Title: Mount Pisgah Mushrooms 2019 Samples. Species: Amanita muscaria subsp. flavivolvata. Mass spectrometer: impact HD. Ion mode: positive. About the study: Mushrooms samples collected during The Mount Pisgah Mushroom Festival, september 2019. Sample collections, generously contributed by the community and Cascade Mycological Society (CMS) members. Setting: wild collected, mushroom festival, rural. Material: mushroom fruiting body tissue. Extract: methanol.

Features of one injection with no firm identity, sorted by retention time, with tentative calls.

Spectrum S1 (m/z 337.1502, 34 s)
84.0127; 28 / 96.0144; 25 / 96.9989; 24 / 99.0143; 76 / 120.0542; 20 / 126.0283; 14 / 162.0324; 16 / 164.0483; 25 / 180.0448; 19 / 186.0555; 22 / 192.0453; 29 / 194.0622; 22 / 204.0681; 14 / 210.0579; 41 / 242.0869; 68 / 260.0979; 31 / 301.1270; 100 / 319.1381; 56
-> Mass differences fit H2O to 319.1381. No confident formula. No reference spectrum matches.

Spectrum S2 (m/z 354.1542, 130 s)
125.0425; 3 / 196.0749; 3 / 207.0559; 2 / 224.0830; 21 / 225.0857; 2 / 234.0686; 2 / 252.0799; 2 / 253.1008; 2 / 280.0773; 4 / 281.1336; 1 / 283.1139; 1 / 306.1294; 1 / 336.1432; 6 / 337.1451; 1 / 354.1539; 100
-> Mass differences fit H2O to 336.1432. Candidate ion formulas, none certain: C21H24NO2S+, score 0.44. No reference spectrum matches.

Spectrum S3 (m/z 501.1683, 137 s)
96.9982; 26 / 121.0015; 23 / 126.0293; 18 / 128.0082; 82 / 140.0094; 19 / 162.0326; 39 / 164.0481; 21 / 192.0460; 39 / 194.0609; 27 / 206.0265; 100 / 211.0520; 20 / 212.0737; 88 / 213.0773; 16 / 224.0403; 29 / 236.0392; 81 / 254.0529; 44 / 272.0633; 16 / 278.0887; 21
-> No confident formula. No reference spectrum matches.
